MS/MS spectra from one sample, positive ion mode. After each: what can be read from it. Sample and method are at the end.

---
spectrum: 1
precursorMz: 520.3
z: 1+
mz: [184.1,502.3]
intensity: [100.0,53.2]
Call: Tentative composition C26H51NO7P+. A better scan would help confirm this. It comes off at 39.0 min. Energy setting: 35.

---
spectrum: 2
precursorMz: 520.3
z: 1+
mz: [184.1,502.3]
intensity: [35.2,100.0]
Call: Tentative composition C26H51NO7P+. A better scan would help confirm this. It comes off at 39.8 min. Energy setting: 35.

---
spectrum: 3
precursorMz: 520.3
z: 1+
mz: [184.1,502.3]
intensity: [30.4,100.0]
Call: Tentative composition C26H51NO7P+. A better scan would help confirm this. It comes off at 39.6 min. Energy setting: 35.

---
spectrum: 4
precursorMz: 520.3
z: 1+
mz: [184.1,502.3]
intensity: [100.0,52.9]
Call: Tentative composition C26H51NO7P+. A better scan would help confirm this. It comes off at 38.9 min. Energy setting: 35.

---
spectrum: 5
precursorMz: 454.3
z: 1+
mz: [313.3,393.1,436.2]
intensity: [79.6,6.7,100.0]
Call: Tentative composition C21H45NO7P+. A better scan would help confirm this. It comes off at 40.0 min. Energy setting: 35.

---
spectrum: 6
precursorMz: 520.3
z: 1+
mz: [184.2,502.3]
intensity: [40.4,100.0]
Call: Tentative composition C26H51NO7P+. A better scan would help confirm this. It comes off at 39.6 min. Energy setting: 35.

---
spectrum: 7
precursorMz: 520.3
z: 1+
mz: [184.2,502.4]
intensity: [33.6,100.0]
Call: Tentative composition C26H51NO7P+. A better scan would help confirm this. It comes off at 39.8 min. Energy setting: 35.

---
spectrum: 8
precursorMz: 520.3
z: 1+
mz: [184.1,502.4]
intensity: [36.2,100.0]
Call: Tentative composition C26H51NO7P+. A better scan would help confirm this. It comes off at 39.7 min. Energy setting: 35.

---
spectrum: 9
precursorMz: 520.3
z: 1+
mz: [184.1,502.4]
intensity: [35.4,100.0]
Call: Tentative composition C26H51NO7P+. A better scan would help confirm this. It comes off at 39.8 min. Energy setting: 35.

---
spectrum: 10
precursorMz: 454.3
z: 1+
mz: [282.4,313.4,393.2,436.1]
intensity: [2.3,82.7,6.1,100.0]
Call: Tentative composition C21H45NO7P+. A better scan would help confirm this. It comes off at 39.9 min. Energy setting: 35.

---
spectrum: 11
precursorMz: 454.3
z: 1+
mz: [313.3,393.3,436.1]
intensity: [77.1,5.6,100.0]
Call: Tentative composition C21H45NO7P+. A better scan would help confirm this. It comes off at 40.0 min. Energy setting: 35.

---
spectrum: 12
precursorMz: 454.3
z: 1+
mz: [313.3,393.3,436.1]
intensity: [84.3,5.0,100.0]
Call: Tentative composition C21H45NO7P+. A better scan would help confirm this. It comes off at 40.1 min. Energy setting: 35.

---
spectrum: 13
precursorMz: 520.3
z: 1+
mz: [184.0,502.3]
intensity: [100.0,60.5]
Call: Tentative composition C26H51NO7P+. A better scan would help confirm this. It comes off at 38.9 min. Energy setting: 35.

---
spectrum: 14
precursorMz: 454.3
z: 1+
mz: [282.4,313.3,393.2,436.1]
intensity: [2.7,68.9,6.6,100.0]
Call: Tentative composition C21H45NO7P+. A better scan would help confirm this. It comes off at 39.9 min. Energy setting: 35.

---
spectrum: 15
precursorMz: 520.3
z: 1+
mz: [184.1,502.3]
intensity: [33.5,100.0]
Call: Tentative composition C26H51NO7P+. A better scan would help confirm this. (p = 0.69). It comes off at 39.6 min. Energy setting: 35.

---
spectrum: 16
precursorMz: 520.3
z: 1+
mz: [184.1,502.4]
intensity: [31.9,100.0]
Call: Tentative composition C26H51NO7P+. A better scan would help confirm this. It comes off at 39.6 min. Energy setting: 35.

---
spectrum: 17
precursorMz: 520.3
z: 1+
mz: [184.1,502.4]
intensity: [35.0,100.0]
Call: Tentative composition C26H51NO7P+. A better scan would help confirm this. It comes off at 39.7 min. Energy setting: 35.

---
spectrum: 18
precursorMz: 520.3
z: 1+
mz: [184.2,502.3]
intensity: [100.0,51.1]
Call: Tentative composition C26H51NO7P+. A better scan would help confirm this. It comes off at 38.9 min. Energy setting: 35.

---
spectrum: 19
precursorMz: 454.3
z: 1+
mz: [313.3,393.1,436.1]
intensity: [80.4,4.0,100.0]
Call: Tentative composition C21H45NO7P+. A better scan would help confirm this. It comes off at 39.9 min. Energy setting: 35.

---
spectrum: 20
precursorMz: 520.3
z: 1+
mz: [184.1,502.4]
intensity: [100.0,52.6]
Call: Tentative composition C26H51NO7P+. A better scan would help confirm this. It comes off at 38.9 min. Energy setting: 35.

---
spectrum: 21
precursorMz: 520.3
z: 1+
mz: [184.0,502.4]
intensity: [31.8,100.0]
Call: Tentative composition C26H51NO7P+. A better scan would help confirm this. It comes off at 39.7 min. Energy setting: 35.

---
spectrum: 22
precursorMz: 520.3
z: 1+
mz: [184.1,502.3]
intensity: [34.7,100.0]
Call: Tentative composition C26H51NO7P+. A better scan would help confirm this. It comes off at 39.7 min. Energy setting: 35.

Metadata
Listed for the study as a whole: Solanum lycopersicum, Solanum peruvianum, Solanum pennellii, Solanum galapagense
Acquired on: LTQ-FT (Thermo Fisher Scientific)
This injection: organism: Solanum habrochaites; tissue: fruit; cultivar: LA1777
Project: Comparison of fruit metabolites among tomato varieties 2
